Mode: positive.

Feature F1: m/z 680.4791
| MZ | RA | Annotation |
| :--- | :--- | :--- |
| 495.2652 | 100 | C30H40O4P+ |
| 551.3265 | 99 | C34H48O4P+ |
| 607.3885 | 79 | C38H56O4P+ (loss of C4H11N) |
| 365.1360 | 77 |  |
| 496.2666 | 41 |  |
| 663.4542 | 40 | C42H64O4P+ (loss of NH3) |
| 552.3302 | 35 |  |
| 337.1022 | 32 |  |
| 608.3927 | 28 |  |
| 664.4564 | 21 | C42H65O4P+• |
| 366.1373 | 21 |  |
| 439.2010 | 13 | C26H32O4P+ |
| 609.3969 | 9 |  |
| 553.3338 | 7 |  |
| 338.1036 | 7 |  |
| 497.2689 | 6 |  |
| 563.3856 | 4 |  |
| 233.1749 | 4 |  |
| 383.1443 | 3 |  |
| 440.2074 | 3 |  |
| 175.1335 | 3 |  |
| 621.4100 | 3 |  |
| 665.4471 | 2 |  |
| 677.5674 | 2 |  |
| 367.1403 | 2 |  |
| 505.3325 | 2 |  |
| 395.2581 | 2 |  |
| 389.2480 | 2 |  |
-> Likely Tris(2,4-di-tert-butylphenyl)phosphate, CC(C)(C)c1ccc(OP(=O)(Oc2ccc(C(C)(C)C)cc2C(C)(C)C)Oc2ccc(C(C)(C)C)cc2C(C)(C)C)c(C(C)(C)C)c1 (C42H63O4P, [M+NH4]+). Class: Organic phosphoric acids and derivatives. This scan alone may not settle the call. Estimated probability 0.75. Observed at 12.6 min.
Candidates for C42H63O4P [M+NH4]+, with the chance of each: Tris(2,4-di-tert-butylphenyl)phosphate, CC(C)(C)c1ccc(OP(=O)(Oc2ccc(C(C)(C)C)cc2C(C)(C)C)Oc2ccc(C(C)(C)C)cc2C(C)(C)C)c(C(C)(C)C)c1, p=0.75; something else, p=0.25

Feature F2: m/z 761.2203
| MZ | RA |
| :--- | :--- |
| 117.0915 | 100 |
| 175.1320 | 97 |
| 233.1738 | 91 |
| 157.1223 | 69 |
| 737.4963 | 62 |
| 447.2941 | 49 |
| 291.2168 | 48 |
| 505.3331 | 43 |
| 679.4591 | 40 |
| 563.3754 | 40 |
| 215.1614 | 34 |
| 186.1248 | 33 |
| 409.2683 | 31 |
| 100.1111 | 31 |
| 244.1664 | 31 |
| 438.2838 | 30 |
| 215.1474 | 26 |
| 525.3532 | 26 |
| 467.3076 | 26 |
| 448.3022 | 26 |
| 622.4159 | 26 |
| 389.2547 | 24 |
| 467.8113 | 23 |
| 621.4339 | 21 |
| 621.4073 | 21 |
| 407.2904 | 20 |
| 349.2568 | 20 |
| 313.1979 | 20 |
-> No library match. Formula: undetermined. Low-mass fragments fit 157.1223 C9H17O2+, 117.0915 C6H13O2+, 100.1111 C6H14N+. Observed at 12.6 min.

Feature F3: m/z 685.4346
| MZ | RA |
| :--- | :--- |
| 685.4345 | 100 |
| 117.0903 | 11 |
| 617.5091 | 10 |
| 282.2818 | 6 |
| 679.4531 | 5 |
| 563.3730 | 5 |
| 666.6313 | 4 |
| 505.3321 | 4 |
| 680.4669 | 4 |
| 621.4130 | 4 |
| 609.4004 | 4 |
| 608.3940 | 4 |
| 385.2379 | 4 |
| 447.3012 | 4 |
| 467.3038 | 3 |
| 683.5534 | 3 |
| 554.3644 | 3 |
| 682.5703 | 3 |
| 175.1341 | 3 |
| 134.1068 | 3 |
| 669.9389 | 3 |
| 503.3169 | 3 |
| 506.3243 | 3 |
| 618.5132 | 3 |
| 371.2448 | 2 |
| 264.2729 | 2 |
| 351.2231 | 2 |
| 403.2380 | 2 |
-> Ion formula C42H63NaO4P+; adduct and structure open. This ion alone may not settle the call. Observed at 12.6 min.

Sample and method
Source: Homo sapiens
Instrument: maXis
Study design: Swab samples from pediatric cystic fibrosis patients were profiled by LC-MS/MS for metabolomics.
Method: maXis LC-MS/MS
Clinical group: pediatric cystic fibrosis
Project: Pediatric CF samples
Keywords: Cystic fibrosis, pediatric
